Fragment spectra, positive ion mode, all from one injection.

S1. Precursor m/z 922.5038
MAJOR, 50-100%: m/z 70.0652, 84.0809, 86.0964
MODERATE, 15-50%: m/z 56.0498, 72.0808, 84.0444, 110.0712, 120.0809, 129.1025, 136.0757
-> Low-mass fragments fit 136.0757 C8H10NO+, 129.1025 C6H13N2O+, 120.0809 C8H10N+, 110.0712 C5H8N3+, 86.0964 C5H12N+, 84.0809 C5H10N+, 84.0444 C4H6NO+, 72.0808 C4H10N+, 70.0652 C4H8N+, 56.0498 C3H6N+. No formula scored well. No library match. Retention time: 322 s.

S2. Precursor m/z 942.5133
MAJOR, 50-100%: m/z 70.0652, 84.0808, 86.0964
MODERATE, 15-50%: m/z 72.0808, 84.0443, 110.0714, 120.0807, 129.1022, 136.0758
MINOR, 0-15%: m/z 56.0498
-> Low-mass fragments fit 136.0758 C8H10NO+, 120.0807 C8H10N+, 110.0714 C5H8N3+, 86.0964 C5H12N+, 84.0808 C5H10N+, 84.0443 C4H6NO+, 72.0808 C4H10N+, 70.0652 C4H8N+, 56.0498 C3H6N+. No formula scored well. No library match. Retention time: 319 s.

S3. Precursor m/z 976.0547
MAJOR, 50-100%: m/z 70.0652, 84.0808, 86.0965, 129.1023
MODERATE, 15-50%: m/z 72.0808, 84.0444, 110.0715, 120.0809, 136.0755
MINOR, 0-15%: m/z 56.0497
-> Low-mass fragments fit 129.1023 C6H13N2O+, 120.0809 C8H10N+, 86.0965 C5H12N+, 84.0808 C5H10N+, 84.0444 C4H6NO+, 72.0808 C4H10N+, 70.0652 C4H8N+, 56.0497 C3H6N+. No formula scored well. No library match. Retention time: 318 s.

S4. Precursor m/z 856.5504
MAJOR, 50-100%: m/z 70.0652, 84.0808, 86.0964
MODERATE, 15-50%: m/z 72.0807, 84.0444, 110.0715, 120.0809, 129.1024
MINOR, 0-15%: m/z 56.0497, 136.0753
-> Low-mass fragments fit 129.1024 C6H13N2O+, 120.0809 C8H10N+, 86.0964 C5H12N+, 84.0808 C5H10N+, 84.0444 C4H6NO+, 72.0807 C4H10N+, 70.0652 C4H8N+, 56.0497 C3H6N+. No formula scored well. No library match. Retention time: 320 s.

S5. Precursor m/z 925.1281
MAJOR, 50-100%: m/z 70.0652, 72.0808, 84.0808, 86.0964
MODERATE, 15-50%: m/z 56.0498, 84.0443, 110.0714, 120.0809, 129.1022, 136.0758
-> Low-mass fragments fit 136.0758 C8H10NO+, 129.1022 C6H13N2O+, 120.0809 C8H10N+, 86.0964 C5H12N+, 84.0808 C5H10N+, 84.0443 C4H6NO+, 72.0808 C4H10N+, 70.0652 C4H8N+, 56.0498 C3H6N+. No formula scored well. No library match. Retention time: 308 s.

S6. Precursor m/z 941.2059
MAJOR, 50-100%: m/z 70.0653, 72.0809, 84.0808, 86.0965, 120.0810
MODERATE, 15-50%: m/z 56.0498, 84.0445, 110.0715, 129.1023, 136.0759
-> Low-mass fragments fit 136.0759 C8H10NO+, 129.1023 C6H13N2O+, 120.0810 C8H10N+, 86.0965 C5H12N+, 84.0808 C5H10N+, 84.0445 C4H6NO+, 72.0809 C4H10N+, 70.0653 C4H8N+, 56.0498 C3H6N+. No formula scored well. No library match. Retention time: 322 s.

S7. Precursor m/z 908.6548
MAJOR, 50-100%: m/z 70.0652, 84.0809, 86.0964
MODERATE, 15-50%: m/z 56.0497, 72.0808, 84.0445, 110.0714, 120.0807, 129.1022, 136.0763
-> Low-mass fragments fit 136.0763 C8H10NO+, 129.1022 C6H13N2O+, 120.0807 C8H10N+, 110.0714 C5H8N3+, 86.0964 C5H12N+, 84.0809 C5H10N+, 84.0445 C4H6NO+, 72.0808 C4H10N+, 70.0652 C4H8N+, 56.0497 C3H6N+. No formula scored well. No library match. Retention time: 311 s.

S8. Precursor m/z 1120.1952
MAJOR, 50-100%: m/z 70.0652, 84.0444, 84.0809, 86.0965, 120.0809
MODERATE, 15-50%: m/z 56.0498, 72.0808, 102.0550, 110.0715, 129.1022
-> Low-mass fragments fit 129.1022 C6H13N2O+, 120.0809 C8H10N+, 102.0550 C4H8NO2+, 86.0965 C5H12N+, 84.0809 C5H10N+, 84.0444 C4H6NO+, 72.0808 C4H10N+, 70.0652 C4H8N+, 56.0498 C3H6N+. No formula scored well. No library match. Retention time: 319 s.

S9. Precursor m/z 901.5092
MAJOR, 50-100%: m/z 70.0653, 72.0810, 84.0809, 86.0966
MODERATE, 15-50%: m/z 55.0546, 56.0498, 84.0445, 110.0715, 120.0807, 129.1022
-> Low-mass fragments fit 129.1022 C6H13N2O+, 120.0807 C8H10N+, 86.0966 C5H12N+, 84.0809 C5H10N+, 84.0445 C4H6NO+, 72.0810 C4H10N+, 70.0653 C4H8N+, 56.0498 C3H6N+, 55.0546 C4H7+. No formula scored well. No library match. Retention time: 322 s.

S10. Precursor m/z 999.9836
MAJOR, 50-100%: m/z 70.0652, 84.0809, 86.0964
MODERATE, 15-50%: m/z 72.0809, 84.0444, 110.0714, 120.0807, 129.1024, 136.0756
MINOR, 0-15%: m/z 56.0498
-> Low-mass fragments fit 129.1024 C6H13N2O+, 120.0807 C8H10N+, 86.0964 C5H12N+, 84.0809 C5H10N+, 84.0444 C4H6NO+, 72.0809 C4H10N+, 70.0652 C4H8N+, 56.0498 C3H6N+. No formula scored well. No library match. Retention time: 308 s.

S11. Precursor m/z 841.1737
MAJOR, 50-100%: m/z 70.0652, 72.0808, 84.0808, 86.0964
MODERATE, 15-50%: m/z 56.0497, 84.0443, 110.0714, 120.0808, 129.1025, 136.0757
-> Low-mass fragments fit 136.0757 C8H10NO+, 129.1025 C6H13N2O+, 120.0808 C8H10N+, 110.0714 C5H8N3+, 86.0964 C5H12N+, 84.0808 C5H10N+, 84.0443 C4H6NO+, 72.0808 C4H10N+, 70.0652 C4H8N+, 56.0497 C3H6N+. No formula scored well. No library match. Retention time: 309 s.

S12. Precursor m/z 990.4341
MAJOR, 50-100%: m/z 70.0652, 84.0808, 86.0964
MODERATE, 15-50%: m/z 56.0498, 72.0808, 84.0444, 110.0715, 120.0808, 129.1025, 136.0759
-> Low-mass fragments fit 136.0759 C8H10NO+, 129.1025 C6H13N2O+, 120.0808 C8H10N+, 86.0964 C5H12N+, 84.0808 C5H10N+, 84.0444 C4H6NO+, 72.0808 C4H10N+, 70.0652 C4H8N+, 56.0498 C3H6N+. No formula scored well. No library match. Retention time: 309 s.

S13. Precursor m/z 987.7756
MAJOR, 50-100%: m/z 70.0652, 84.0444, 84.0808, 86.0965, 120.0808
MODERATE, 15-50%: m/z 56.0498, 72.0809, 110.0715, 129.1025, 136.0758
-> Low-mass fragments fit 136.0758 C8H10NO+, 129.1025 C6H13N2O+, 120.0808 C8H10N+, 86.0965 C5H12N+, 84.0808 C5H10N+, 84.0444 C4H6NO+, 72.0809 C4H10N+, 70.0652 C4H8N+, 56.0498 C3H6N+. No formula scored well. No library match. Retention time: 319 s.

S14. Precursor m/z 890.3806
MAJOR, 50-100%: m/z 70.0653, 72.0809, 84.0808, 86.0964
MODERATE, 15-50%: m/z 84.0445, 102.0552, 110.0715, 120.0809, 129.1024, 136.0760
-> Low-mass fragments fit 136.0760 C8H10NO+, 129.1024 C6H13N2O+, 120.0809 C8H10N+, 102.0552 C4H8NO2+, 86.0964 C5H12N+, 84.0808 C5H10N+, 84.0445 C4H6NO+, 72.0809 C4H10N+, 70.0653 C4H8N+. No formula scored well. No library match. Retention time: 315 s.

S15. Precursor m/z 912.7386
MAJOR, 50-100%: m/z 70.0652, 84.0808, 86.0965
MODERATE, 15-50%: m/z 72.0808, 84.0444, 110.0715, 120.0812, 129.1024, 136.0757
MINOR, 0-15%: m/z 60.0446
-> Low-mass fragments fit 136.0757 C8H10NO+, 129.1024 C6H13N2O+, 120.0812 C8H10N+, 86.0965 C5H12N+, 84.0808 C5H10N+, 84.0444 C4H6NO+, 72.0808 C4H10N+, 70.0652 C4H8N+, 60.0446 C2H6NO+. No formula scored well. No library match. Retention time: 321 s.

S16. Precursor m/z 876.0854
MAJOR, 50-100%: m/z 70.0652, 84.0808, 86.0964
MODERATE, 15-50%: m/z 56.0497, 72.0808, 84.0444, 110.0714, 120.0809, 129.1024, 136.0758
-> Low-mass fragments fit 136.0758 C8H10NO+, 129.1024 C6H13N2O+, 120.0809 C8H10N+, 110.0714 C5H8N3+, 86.0964 C5H12N+, 84.0808 C5H10N+, 84.0444 C4H6NO+, 72.0808 C4H10N+, 70.0652 C4H8N+, 56.0497 C3H6N+. No formula scored well. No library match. Retention time: 316 s.

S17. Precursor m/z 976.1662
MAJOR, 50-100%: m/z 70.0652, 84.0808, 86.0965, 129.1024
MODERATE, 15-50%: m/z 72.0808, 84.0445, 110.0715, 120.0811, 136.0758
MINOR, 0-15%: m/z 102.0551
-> Low-mass fragments fit 136.0758 C8H10NO+, 129.1024 C6H13N2O+, 120.0811 C8H10N+, 102.0551 C4H8NO2+, 86.0965 C5H12N+, 84.0808 C5H10N+, 84.0445 C4H6NO+, 72.0808 C4H10N+, 70.0652 C4H8N+. No formula scored well. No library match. Retention time: 315 s.

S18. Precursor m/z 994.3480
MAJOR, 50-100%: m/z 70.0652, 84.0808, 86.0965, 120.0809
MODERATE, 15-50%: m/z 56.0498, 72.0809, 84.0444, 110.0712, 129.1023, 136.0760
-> Low-mass fragments fit 136.0760 C8H10NO+, 129.1023 C6H13N2O+, 120.0809 C8H10N+, 110.0712 C5H8N3+, 86.0965 C5H12N+, 84.0808 C5H10N+, 84.0444 C4H6NO+, 72.0809 C4H10N+, 70.0652 C4H8N+, 56.0498 C3H6N+. No formula scored well. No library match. Retention time: 310 s.

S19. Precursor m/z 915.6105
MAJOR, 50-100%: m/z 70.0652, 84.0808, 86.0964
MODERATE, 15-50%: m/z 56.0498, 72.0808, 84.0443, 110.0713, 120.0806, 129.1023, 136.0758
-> Low-mass fragments fit 136.0758 C8H10NO+, 129.1023 C6H13N2O+, 120.0806 C8H10N+, 110.0713 C5H8N3+, 86.0964 C5H12N+, 84.0808 C5H10N+, 84.0443 C4H6NO+, 72.0808 C4H10N+, 70.0652 C4H8N+, 56.0498 C3H6N+. No formula scored well. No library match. Retention time: 311 s.

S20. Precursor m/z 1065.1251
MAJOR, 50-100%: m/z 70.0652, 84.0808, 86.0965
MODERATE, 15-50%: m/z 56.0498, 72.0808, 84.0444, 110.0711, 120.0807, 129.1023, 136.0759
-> Low-mass fragments fit 136.0759 C8H10NO+, 129.1023 C6H13N2O+, 120.0807 C8H10N+, 110.0711 C5H8N3+, 86.0965 C5H12N+, 84.0808 C5H10N+, 84.0444 C4H6NO+, 72.0808 C4H10N+, 70.0652 C4H8N+, 56.0498 C3H6N+. No formula scored well. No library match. Retention time: 309 s.

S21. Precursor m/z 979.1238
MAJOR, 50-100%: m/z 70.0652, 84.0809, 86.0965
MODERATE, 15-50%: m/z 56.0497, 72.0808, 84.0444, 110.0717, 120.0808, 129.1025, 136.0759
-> Low-mass fragments fit 136.0759 C8H10NO+, 129.1025 C6H13N2O+, 120.0808 C8H10N+, 86.0965 C5H12N+, 84.0809 C5H10N+, 84.0444 C4H6NO+, 72.0808 C4H10N+, 70.0652 C4H8N+, 56.0497 C3H6N+. No formula scored well. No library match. Retention time: 316 s.

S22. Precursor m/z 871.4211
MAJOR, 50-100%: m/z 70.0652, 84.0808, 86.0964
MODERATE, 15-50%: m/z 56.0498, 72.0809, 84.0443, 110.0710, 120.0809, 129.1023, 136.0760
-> Low-mass fragments fit 136.0760 C8H10NO+, 129.1023 C6H13N2O+, 120.0809 C8H10N+, 110.0710 C5H8N3+, 86.0964 C5H12N+, 84.0808 C5H10N+, 84.0443 C4H6NO+, 72.0809 C4H10N+, 70.0652 C4H8N+, 56.0498 C3H6N+. No formula scored well. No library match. Retention time: 308 s.

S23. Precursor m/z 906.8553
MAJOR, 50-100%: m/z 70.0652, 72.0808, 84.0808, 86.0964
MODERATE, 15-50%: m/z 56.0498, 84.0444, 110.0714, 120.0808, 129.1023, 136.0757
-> Low-mass fragments fit 136.0757 C8H10NO+, 129.1023 C6H13N2O+, 120.0808 C8H10N+, 110.0714 C5H8N3+, 86.0964 C5H12N+, 84.0808 C5H10N+, 84.0444 C4H6NO+, 72.0808 C4H10N+, 70.0652 C4H8N+, 56.0498 C3H6N+. No formula scored well. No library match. Retention time: 312 s.

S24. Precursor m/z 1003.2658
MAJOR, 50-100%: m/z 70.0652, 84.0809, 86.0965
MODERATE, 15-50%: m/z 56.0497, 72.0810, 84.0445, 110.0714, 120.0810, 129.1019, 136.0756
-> Low-mass fragments fit 120.0810 C8H10N+, 86.0965 C5H12N+, 84.0809 C5H10N+, 84.0445 C4H6NO+, 72.0810 C4H10N+, 70.0652 C4H8N+, 56.0497 C3H6N+. No formula scored well. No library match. Retention time: 314 s.

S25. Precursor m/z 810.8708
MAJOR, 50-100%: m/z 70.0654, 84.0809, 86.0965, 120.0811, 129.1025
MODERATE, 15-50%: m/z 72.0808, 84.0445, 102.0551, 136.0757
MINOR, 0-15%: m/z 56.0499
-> Low-mass fragments fit 136.0757 C8H10NO+, 129.1025 C6H13N2O+, 120.0811 C8H10N+, 102.0551 C4H8NO2+, 86.0965 C5H12N+, 84.0809 C5H10N+, 84.0445 C4H6NO+, 72.0808 C4H10N+, 70.0654 C4H8N+, 56.0499 C3H6N+. No formula scored well. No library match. Retention time: 323 s.

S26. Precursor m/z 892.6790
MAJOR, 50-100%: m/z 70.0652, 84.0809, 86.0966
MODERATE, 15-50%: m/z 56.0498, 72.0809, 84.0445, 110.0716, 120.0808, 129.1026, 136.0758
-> Low-mass fragments fit 136.0758 C8H10NO+, 129.1026 C6H13N2O+, 120.0808 C8H10N+, 86.0966 C5H12N+, 84.0809 C5H10N+, 84.0445 C4H6NO+, 72.0809 C4H10N+, 70.0652 C4H8N+, 56.0498 C3H6N+. No formula scored well. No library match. Retention time: 315 s.

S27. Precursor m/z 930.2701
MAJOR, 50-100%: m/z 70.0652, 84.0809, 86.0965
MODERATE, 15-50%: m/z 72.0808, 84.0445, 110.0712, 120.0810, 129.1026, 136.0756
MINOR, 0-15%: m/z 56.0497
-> Low-mass fragments fit 129.1026 C6H13N2O+, 120.0810 C8H10N+, 110.0712 C5H8N3+, 86.0965 C5H12N+, 84.0809 C5H10N+, 84.0445 C4H6NO+, 72.0808 C4H10N+, 70.0652 C4H8N+, 56.0497 C3H6N+. No formula scored well. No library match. Retention time: 312 s.

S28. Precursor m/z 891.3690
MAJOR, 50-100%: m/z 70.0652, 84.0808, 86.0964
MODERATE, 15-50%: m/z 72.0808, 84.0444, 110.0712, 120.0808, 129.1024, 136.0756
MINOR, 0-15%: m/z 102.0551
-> Low-mass fragments fit 129.1024 C6H13N2O+, 120.0808 C8H10N+, 110.0712 C5H8N3+, 102.0551 C4H8NO2+, 86.0964 C5H12N+, 84.0808 C5H10N+, 84.0444 C4H6NO+, 72.0808 C4H10N+, 70.0652 C4H8N+. No formula scored well. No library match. Retention time: 321 s.

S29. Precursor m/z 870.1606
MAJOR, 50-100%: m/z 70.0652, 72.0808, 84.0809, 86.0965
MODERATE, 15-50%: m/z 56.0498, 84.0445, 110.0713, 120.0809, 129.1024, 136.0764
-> Low-mass fragments fit 136.0764 C8H10NO+, 129.1024 C6H13N2O+, 120.0809 C8H10N+, 110.0713 C5H8N3+, 86.0965 C5H12N+, 84.0809 C5H10N+, 84.0445 C4H6NO+, 72.0808 C4H10N+, 70.0652 C4H8N+, 56.0498 C3H6N+. No formula scored well. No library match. Retention time: 311 s.

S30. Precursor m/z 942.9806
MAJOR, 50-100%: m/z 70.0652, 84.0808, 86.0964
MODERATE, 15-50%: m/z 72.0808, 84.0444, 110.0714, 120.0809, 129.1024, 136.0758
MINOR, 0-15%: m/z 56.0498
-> Low-mass fragments fit 136.0758 C8H10NO+, 129.1024 C6H13N2O+, 120.0809 C8H10N+, 86.0964 C5H12N+, 84.0808 C5H10N+, 84.0444 C4H6NO+, 72.0808 C4H10N+, 70.0652 C4H8N+, 56.0498 C3H6N+. No formula scored well. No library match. Retention time: 311 s.

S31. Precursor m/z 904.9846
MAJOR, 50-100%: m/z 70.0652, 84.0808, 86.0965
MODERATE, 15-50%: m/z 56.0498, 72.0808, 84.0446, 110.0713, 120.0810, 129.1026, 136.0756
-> Low-mass fragments fit 129.1026 C6H13N2O+, 120.0810 C8H10N+, 110.0713 C5H8N3+, 86.0965 C5H12N+, 84.0808 C5H10N+, 84.0446 C4H6NO+, 72.0808 C4H10N+, 70.0652 C4H8N+, 56.0498 C3H6N+. No formula scored well. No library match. Retention time: 318 s.

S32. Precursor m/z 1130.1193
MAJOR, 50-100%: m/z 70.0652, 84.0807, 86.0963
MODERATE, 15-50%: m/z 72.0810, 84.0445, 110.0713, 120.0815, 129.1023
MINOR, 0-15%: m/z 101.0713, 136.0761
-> Low-mass fragments fit 136.0761 C8H10NO+, 129.1023 C6H13N2O+, 120.0815 C8H10N+, 110.0713 C5H8N3+, 101.0713 C4H9N2O+, 86.0963 C5H12N+, 84.0807 C5H10N+, 84.0445 C4H6NO+, 72.0810 C4H10N+, 70.0652 C4H8N+. No formula scored well. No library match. Retention time: 322 s.

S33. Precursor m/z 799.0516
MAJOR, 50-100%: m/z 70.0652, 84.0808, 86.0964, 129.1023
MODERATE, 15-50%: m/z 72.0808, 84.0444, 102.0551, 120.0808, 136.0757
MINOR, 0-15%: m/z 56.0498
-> Low-mass fragments fit 136.0757 C8H10NO+, 129.1023 C6H13N2O+, 120.0808 C8H10N+, 102.0551 C4H8NO2+, 86.0964 C5H12N+, 84.0808 C5H10N+, 84.0444 C4H6NO+, 72.0808 C4H10N+, 70.0652 C4H8N+, 56.0498 C3H6N+. No formula scored well. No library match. Retention time: 318 s.

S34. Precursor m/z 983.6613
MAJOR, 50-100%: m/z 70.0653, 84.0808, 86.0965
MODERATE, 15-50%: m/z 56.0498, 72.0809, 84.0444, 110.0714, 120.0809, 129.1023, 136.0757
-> Low-mass fragments fit 136.0757 C8H10NO+, 129.1023 C6H13N2O+, 120.0809 C8H10N+, 110.0714 C5H8N3+, 86.0965 C5H12N+, 84.0808 C5H10N+, 84.0444 C4H6NO+, 72.0809 C4H10N+, 70.0653 C4H8N+, 56.0498 C3H6N+. No formula scored well. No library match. Retention time: 312 s.

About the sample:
Sample origin: Mus musculus
MS platform: Q Exactive
Study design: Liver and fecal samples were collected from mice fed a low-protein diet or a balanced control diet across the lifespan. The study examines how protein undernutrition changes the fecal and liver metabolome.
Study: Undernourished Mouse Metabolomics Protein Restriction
